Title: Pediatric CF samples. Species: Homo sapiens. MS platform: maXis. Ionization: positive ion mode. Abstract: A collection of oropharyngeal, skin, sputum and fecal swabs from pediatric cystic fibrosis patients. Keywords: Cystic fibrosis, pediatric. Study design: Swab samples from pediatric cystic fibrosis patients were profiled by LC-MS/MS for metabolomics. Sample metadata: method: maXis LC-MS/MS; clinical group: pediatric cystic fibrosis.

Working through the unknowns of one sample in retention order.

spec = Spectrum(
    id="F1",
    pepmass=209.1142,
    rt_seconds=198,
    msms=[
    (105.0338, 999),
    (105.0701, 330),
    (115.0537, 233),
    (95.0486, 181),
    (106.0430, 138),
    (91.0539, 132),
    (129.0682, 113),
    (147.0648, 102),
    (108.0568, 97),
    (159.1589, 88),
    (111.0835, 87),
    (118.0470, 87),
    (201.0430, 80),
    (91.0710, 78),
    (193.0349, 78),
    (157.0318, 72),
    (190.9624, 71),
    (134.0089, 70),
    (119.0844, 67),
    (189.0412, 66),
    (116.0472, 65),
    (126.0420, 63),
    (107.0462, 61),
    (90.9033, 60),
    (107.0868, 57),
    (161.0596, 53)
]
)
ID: Ion formula probably C10H18NaO3+. This spectrum alone may not be enough to confirm it.

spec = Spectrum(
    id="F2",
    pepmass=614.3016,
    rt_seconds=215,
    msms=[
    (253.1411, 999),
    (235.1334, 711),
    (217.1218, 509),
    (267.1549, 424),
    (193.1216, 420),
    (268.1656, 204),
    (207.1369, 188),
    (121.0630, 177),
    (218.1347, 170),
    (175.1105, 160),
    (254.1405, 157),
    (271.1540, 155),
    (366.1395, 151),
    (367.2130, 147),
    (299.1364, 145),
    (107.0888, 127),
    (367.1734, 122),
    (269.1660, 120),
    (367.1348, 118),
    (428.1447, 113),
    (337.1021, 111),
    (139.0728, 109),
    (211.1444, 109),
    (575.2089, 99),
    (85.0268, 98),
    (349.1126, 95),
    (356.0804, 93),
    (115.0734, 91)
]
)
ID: Ion formula probably C26H48NO15+. This ion alone may not settle the call.

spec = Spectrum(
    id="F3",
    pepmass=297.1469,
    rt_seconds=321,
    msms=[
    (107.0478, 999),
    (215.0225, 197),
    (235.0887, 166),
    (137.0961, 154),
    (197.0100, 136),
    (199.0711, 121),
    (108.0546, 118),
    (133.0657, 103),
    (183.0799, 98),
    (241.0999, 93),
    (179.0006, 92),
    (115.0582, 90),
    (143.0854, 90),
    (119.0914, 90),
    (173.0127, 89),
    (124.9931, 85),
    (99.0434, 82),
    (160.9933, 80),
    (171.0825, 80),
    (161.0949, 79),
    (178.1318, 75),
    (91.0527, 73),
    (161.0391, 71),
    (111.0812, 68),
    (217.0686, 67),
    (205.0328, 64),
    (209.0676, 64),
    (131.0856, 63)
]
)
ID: Composition C19H21O3+; not identified further.

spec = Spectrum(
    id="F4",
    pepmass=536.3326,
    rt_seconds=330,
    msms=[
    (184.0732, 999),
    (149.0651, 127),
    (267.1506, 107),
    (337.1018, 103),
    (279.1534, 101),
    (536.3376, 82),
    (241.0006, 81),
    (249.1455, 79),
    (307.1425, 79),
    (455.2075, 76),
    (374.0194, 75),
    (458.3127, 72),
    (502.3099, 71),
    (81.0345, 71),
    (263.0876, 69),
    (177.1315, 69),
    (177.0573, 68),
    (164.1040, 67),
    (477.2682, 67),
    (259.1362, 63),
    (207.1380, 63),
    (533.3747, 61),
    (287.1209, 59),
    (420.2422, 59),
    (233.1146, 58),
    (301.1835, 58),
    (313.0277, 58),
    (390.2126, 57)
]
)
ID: Ion formula probably C26H51NO8P+. Class: Glycerophospholipids. Estimated probability 0.60.
Assigned peaks: 184.0732: C5H15NO4P+ | 207.1380: C13H19O2+ | 263.0876: C7H20O8P+ | 536.3376: C26H51NO8P+ precursor

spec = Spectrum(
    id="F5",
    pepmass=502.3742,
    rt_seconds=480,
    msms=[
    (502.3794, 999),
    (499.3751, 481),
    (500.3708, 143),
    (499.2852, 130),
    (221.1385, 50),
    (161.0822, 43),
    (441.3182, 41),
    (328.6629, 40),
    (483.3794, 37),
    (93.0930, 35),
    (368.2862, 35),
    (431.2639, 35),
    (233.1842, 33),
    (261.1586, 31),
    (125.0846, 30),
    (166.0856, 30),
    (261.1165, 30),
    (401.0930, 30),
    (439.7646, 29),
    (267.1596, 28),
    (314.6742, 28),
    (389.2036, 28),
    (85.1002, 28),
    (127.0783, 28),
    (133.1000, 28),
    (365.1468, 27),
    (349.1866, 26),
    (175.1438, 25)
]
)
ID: Small ions: 133.1000 C10H13+, 85.1002 C6H13+.

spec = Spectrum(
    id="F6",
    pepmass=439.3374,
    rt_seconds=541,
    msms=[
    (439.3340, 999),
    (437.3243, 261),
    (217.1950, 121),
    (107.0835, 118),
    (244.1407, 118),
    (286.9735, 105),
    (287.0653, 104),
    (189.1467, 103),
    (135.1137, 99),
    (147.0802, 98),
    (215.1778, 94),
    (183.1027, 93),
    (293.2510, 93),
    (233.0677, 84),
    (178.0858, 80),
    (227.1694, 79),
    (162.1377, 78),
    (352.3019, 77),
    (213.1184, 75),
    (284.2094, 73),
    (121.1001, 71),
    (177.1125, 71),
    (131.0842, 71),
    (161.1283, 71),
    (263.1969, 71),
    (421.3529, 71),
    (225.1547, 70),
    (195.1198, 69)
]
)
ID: Small ions: 121.1001 C9H13+.

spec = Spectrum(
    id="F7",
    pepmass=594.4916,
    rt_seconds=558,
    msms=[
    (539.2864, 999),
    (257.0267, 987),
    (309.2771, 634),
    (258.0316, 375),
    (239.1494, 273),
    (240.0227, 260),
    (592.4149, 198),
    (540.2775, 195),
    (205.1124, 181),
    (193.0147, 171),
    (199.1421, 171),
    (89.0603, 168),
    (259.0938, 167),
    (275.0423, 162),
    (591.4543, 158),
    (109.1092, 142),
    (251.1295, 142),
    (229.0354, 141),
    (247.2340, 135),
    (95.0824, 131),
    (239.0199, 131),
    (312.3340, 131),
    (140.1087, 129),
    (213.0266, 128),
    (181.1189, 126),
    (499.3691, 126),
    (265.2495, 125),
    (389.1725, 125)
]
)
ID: Small ions: 89.0603 C4H9O2+. Possible markers: 89.0603 (polyethylene glycol unit).

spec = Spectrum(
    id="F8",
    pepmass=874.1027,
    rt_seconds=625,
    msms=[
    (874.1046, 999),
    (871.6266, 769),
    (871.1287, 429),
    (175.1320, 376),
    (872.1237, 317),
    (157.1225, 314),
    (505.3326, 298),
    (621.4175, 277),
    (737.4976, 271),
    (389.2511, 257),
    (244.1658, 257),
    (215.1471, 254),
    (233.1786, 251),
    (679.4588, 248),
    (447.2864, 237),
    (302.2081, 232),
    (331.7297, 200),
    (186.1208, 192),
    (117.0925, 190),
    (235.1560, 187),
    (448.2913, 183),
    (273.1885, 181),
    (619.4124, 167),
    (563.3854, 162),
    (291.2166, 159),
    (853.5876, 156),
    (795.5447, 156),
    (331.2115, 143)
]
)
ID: Small ions: 157.1225 C9H17O2+.

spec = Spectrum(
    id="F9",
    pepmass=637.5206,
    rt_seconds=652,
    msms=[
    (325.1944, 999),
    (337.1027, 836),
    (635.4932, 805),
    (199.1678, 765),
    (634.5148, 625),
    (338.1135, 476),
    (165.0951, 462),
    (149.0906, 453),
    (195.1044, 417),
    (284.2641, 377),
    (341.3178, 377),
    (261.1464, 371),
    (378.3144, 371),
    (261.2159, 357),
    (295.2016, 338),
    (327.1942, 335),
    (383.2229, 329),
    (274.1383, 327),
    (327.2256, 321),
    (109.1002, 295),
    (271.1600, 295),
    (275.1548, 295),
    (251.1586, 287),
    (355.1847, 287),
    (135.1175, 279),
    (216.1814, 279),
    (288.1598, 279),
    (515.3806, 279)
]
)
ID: Small ions: 109.1002 C8H13+.

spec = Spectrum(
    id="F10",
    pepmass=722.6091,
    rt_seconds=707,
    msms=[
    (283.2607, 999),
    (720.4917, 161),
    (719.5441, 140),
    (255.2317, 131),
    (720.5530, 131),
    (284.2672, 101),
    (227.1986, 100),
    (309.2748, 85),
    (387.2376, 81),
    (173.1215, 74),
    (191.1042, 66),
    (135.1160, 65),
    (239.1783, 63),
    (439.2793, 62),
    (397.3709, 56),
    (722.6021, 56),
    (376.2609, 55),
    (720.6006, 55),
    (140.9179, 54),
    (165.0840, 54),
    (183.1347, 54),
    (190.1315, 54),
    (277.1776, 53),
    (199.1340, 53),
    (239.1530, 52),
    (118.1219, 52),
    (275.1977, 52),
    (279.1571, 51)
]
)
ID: Small ions: 135.1160 C10H15+, 118.1219 C6H16NO+.

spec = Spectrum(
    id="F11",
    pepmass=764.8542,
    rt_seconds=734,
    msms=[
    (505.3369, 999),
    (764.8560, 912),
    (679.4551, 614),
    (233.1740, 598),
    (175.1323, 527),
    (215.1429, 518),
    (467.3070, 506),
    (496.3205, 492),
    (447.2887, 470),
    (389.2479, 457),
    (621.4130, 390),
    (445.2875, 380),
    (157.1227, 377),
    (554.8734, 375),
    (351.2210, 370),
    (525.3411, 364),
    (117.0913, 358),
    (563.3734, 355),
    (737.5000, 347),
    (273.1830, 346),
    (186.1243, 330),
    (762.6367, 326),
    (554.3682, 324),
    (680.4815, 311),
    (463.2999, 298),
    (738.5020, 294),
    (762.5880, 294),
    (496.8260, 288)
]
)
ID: Small ions: 157.1227 C9H17O2+, 117.0913 C6H13O2+.

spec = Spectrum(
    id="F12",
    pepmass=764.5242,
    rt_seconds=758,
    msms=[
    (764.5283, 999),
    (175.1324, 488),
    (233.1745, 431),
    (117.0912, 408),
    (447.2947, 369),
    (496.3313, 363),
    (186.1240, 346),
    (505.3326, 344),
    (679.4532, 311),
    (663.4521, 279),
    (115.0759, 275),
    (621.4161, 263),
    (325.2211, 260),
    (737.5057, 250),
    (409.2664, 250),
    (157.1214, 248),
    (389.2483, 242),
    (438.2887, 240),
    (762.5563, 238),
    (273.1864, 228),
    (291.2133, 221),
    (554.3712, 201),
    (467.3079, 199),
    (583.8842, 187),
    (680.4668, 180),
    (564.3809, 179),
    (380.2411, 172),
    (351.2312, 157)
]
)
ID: Small ions: 117.0912 C6H13O2+.
